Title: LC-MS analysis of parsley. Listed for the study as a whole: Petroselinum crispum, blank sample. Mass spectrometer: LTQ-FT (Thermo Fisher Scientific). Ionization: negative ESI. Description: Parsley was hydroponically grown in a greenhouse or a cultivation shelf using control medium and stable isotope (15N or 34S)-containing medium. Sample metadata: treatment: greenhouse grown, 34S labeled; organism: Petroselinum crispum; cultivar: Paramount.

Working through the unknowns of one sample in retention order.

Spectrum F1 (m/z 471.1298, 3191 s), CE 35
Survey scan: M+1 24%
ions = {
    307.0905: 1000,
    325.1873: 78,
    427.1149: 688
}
Tentative formulas, best first: C16H29N2O10P2-, score 0.71. Top candidate: [M-H]- of C16H30N2O10P2. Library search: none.

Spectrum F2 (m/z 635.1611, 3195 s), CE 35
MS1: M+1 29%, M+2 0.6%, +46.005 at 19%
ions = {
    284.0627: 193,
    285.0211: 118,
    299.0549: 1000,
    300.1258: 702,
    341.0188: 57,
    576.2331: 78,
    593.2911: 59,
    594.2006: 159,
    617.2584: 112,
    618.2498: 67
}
Best ion formula, uncertain: C29H31O16-. Confidence 0.80.
Chance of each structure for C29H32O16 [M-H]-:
- COc1cc(-c2cc(=O)c3c(O)cc(OC4OC(COC(C)=O)C(O)C(O)C4OC4OCC(O)(CO)C4O)cc3o2)ccc1O 0.10
- COc1ccc(-c2cc(=O)c3c(O)cc(OC4OC(COC(C)=O)C(O)C(O)C4OC4OCC(O)(CO)C4O)cc3o2)cc1O 0.08
- something else 0.82
Peak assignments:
- m/z 299.0549 C16H11O6-

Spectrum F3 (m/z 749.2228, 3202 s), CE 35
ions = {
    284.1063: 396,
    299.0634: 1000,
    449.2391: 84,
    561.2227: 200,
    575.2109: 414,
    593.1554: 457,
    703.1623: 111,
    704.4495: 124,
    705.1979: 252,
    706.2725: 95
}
Tentative formulas, best first: C36H44BrF2N2O8-, score 0.99. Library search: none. The spectrum may be mixed.

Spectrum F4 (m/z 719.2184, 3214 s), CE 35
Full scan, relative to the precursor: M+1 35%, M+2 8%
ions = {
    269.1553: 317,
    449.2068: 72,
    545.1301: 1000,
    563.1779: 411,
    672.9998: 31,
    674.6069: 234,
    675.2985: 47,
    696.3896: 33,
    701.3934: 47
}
Tentative formulas, best first: C28H40N4O16P-, score 0.10. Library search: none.

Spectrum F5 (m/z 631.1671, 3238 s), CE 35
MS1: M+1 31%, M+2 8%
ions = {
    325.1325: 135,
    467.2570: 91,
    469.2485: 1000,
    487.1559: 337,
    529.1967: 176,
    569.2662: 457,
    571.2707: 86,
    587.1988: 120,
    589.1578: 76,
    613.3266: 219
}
Best ion formula, uncertain: C30H31O15-. This scan alone may not settle the call. Much of the strong signal is not assigned to this ion.

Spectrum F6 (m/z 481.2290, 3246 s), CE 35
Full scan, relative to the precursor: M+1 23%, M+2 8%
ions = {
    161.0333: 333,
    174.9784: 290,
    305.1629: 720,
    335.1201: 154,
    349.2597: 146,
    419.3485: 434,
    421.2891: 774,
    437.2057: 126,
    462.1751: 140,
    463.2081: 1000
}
Best ion formula, uncertain: C21H37O12-. Much of the strong signal is not assigned to this ion.

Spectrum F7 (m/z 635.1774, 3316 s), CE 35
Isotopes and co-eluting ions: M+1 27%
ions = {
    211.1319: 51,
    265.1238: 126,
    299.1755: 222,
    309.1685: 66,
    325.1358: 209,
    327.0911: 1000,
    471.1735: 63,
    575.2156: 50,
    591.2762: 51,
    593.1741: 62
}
No formula scored well. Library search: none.

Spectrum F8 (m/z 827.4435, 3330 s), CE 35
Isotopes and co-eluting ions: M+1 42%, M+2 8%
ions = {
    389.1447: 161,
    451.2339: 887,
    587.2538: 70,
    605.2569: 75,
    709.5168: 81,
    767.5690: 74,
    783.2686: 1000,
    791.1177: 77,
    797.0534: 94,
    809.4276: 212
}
Best ion formula, uncertain: C42H67O16-.

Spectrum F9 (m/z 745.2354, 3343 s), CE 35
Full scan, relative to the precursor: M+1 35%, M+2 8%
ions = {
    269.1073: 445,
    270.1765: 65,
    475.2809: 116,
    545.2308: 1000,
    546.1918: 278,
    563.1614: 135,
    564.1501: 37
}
Tentative formulas, best first: C28H47N2O17P2-, score 0.11. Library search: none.

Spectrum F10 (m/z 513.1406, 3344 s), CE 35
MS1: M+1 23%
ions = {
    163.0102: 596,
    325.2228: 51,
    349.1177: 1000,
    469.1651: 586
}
No formula scored well. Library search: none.

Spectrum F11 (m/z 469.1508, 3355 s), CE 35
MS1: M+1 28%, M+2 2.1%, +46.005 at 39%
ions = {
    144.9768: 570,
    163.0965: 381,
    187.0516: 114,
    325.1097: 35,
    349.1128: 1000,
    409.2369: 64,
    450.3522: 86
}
Tentative formulas, best first: C24H23F2N4O2S-, score 0.40. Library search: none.

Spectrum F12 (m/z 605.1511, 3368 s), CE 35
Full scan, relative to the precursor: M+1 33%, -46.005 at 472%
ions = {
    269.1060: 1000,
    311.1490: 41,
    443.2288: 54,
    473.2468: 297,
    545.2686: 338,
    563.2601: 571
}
Best ion formula, uncertain: C28H29O15-. This scan alone may not settle the call. Much of the strong signal is not assigned to this ion.

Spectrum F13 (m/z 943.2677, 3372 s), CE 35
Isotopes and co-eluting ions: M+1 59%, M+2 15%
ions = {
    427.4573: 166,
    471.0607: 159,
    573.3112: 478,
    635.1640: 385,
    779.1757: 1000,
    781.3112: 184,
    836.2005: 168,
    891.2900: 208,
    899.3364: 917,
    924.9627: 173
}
Best ion formula, uncertain: C48H47O20-. Much of the strong signal is not assigned to this ion.

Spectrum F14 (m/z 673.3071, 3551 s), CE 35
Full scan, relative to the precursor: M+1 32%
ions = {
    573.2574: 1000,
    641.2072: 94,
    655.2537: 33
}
Tentative formulas, best first: C32H49O15-, score 0.70. Top candidate: [M-H]- of C32H50O15. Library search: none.

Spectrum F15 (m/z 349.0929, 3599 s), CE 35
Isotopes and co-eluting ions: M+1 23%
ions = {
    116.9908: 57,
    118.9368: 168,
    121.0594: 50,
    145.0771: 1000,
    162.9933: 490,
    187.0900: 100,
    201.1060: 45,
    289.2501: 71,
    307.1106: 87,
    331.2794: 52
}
Tentative formulas, best first: C9H23N2O8P2-, score 0.13. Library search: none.

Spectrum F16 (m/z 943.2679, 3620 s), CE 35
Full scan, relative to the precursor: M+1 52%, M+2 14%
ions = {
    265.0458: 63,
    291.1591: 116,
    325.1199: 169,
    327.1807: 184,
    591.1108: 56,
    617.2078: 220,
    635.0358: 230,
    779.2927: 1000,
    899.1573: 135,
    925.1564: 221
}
Best ion formula, uncertain: C48H47O20-. This scan alone may not settle the call. Much of the strong signal is not assigned to this ion.

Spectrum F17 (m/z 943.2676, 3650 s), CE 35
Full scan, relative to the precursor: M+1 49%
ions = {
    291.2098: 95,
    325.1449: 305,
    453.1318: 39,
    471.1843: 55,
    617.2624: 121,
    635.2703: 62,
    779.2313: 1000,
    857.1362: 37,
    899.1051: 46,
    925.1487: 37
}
Best ion formula, uncertain: C48H47O20-. This scan alone may not settle the call. Confidence 0.75.
Peak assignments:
- m/z 779.2313 C43H39O14-
- m/z 325.1449 C20H21O4-

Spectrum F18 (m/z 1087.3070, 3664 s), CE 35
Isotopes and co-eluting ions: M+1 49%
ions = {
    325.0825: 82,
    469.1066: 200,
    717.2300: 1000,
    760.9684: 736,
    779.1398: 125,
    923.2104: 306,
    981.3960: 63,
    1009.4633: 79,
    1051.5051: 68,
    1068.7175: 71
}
Best ion formula, uncertain: C54H55O24-. This scan alone may not settle the call.

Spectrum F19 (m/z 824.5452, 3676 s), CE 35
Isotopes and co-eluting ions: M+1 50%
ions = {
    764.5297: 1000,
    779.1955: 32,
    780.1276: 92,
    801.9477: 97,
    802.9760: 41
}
Best ion formula, uncertain: C45H79NO10P-.

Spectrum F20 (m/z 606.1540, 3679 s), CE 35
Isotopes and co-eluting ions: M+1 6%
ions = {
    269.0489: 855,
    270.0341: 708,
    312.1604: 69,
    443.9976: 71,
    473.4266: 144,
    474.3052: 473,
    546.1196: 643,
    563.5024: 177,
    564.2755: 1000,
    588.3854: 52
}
Best ion formula, uncertain: C28H29O15-. The selected precursor is its M+1 isotope peak.

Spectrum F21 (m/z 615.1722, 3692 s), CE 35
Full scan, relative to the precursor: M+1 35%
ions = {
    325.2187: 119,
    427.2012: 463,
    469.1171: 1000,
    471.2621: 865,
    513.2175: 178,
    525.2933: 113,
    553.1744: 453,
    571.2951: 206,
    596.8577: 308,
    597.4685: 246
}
Best ion formula, uncertain: C30H31O14-. Much of the strong signal is not assigned to this ion.

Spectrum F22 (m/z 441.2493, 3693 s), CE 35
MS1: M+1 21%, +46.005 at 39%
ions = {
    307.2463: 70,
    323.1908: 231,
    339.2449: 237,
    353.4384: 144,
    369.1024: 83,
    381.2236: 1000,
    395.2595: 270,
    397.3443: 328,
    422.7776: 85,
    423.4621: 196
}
Best ion formula, uncertain: C23H37O8-. Much of the strong signal is not assigned to this ion.

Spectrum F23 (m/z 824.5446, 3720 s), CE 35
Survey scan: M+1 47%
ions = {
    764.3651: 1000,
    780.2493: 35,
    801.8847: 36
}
Best ion formula, uncertain: C45H79NO10P-. This scan alone may not settle the call. Much of the strong signal is not assigned to this ion.

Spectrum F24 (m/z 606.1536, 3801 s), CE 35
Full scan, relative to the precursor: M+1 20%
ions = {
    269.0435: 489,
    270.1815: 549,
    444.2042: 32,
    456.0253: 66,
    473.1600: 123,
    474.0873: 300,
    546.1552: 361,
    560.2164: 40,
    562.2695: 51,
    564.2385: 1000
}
Best ion formula, uncertain: C28H29O15-. The selected precursor is its M+1 isotope peak.

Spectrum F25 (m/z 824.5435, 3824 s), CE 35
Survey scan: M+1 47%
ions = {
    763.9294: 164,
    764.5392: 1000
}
A weak lead: PE 38:5, C43H76NO8P, [M+CH3COO]-. Confidence 0.52.
Peak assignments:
- m/z 764.5392 C44H77O8P-•

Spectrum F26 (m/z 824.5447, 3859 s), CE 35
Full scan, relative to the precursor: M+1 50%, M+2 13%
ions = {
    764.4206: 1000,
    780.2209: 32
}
Best ion formula, uncertain: C45H79NO10P-. Much of the strong signal is not assigned to this ion.

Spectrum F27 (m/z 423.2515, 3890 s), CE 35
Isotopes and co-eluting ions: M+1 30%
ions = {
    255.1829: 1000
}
No formula scored well. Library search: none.

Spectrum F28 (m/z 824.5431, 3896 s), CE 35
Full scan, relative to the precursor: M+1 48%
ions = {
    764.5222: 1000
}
Probably PE O-38:6;O, C43H76NO8P, as [M+CH3COO]-. Confidence 0.72.
Peak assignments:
- m/z 764.5222 C43H75NO8P-

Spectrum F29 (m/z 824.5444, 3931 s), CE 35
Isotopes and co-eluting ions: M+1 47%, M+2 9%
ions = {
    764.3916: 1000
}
Best ion formula, uncertain: C45H79NO10P-. Much of the strong signal is not assigned to this ion.

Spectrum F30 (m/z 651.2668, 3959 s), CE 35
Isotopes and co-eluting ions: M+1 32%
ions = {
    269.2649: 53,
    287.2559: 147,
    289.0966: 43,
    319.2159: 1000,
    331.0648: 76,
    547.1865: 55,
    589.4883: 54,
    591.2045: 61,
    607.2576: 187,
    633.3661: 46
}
Best ion formula, uncertain: C32H43O14-. This scan alone may not settle the call. Much of the strong signal is not assigned to this ion.
